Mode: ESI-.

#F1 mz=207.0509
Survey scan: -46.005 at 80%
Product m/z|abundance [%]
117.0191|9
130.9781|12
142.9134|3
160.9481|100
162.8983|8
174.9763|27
Tentative composition C7H11O7-. This scan alone may not settle the call. Much of the strong signal is not assigned to this ion. Retention 20.2 min. Energy setting: 35.

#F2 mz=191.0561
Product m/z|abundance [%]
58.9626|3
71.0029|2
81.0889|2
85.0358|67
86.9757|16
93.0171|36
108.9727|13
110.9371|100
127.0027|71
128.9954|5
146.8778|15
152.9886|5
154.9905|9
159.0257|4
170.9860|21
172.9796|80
Tentative composition C7H11O6-. This scan alone may not settle the call. Much of the strong signal is not assigned to this ion. The spectrum may be mixed. Retention 20.4 min. Energy setting: 35.

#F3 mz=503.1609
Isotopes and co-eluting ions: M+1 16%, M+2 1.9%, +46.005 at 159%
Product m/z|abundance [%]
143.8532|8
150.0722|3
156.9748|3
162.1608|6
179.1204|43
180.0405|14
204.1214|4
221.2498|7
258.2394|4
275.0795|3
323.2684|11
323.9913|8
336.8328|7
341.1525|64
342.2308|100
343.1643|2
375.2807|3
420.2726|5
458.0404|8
Tentative composition C18H31O16-. Another ion of the same compound would help confirm this. Much of the strong signal is not assigned to this ion. Retention 20.3 min. Energy setting: 35.

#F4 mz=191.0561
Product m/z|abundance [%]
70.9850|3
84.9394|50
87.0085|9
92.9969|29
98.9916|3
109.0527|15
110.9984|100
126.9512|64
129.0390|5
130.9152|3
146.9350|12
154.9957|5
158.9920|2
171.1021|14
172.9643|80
Tentative composition C7H11O6-. This scan alone may not settle the call. Much of the strong signal is not assigned to this ion. The spectrum may be mixed. Retention 20.4 min. Energy setting: 35.

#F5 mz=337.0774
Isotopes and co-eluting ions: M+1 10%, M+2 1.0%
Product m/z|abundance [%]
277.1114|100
Tentative composition C12H17O11-. This scan alone may not settle the call. Much of the strong signal is not assigned to this ion. Retention 20.6 min. Energy setting: 35.

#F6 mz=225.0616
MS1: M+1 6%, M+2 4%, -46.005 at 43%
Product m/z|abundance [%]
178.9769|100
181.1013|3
Tentative composition C7H13O8-. Much of the strong signal is not assigned to this ion. Retention 20.2 min. Energy setting: 35.

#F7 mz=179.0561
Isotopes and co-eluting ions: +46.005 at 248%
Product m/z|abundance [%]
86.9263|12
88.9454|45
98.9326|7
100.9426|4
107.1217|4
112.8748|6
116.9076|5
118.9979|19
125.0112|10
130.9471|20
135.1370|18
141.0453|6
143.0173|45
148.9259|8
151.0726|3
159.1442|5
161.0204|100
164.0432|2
Tentative composition C6H11O6-. This scan alone may not settle the call. Much of the strong signal is not assigned to this ion. Retention 20.3 min. Energy setting: 35.

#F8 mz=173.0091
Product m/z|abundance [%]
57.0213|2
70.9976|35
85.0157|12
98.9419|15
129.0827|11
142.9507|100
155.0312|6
Composition C6H5O6-; not identified further. Another ion of the same compound would help confirm this. Much of the strong signal is not assigned to this ion. Retention 20.8 min. Energy setting: 35.

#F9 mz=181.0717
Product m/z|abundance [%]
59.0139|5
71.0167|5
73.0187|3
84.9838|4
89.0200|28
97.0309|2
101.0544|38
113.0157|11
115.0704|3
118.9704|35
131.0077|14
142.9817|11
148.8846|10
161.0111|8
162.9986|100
Ion C6H13O6-, likely [M-H]- of C6H14O6; structure open. Much of the strong signal is not assigned to this ion. The spectrum may be mixed. Retention 20.4 min. Energy setting: 35.

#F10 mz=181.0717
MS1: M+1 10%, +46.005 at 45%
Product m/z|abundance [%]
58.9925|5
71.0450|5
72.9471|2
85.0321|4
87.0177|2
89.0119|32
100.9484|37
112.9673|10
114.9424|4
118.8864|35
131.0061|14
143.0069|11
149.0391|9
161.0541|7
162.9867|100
Tentative composition C6H13O6-. Much of the strong signal is not assigned to this ion. Retention 20.8 min. Energy setting: 35.

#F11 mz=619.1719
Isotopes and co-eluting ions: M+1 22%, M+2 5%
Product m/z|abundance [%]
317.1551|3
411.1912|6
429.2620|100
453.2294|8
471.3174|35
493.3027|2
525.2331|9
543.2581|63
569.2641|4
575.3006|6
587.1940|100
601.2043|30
Tentative composition C22H35O20-. Another ion of the same compound would help confirm this. Much of the strong signal is not assigned to this ion. Retention 20.6 min. Energy setting: 35.

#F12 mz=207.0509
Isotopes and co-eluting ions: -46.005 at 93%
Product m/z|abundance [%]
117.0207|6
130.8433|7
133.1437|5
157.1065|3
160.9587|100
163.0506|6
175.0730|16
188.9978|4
Tentative composition C7H11O7-. Another ion of the same compound would help confirm this. Much of the strong signal is not assigned to this ion. Retention 20.1 min. Energy setting: 35.

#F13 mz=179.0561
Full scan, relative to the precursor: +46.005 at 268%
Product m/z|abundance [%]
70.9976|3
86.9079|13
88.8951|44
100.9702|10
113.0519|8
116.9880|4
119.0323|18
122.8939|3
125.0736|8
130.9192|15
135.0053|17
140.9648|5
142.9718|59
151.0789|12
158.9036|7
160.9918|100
Tentative composition C6H11O6-. Much of the strong signal is not assigned to this ion. Retention 20.2 min. Energy setting: 35.

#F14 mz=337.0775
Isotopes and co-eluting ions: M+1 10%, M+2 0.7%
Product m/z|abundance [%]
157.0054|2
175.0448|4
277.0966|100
Tentative composition C12H17O11-. This scan alone may not settle the call. Much of the strong signal is not assigned to this ion. Retention 20.6 min. Energy setting: 35.

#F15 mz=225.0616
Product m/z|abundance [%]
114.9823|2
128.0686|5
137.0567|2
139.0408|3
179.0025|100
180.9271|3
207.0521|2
Tentative composition C7H13O8-. Much of the strong signal is not assigned to this ion. The spectrum may be mixed. Retention 20.7 min. Energy setting: 35.

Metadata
Listed for the study as a whole: Petroselinum crispum, blank sample
Instrument: LTQ-FT (Thermo Fisher Scientific)
Sample metadata: organism: Petroselinum crispum; treatment: greenhouse grown; cultivar: Paramount; tissue: shoot
Data set: LC-MS analysis of parsley
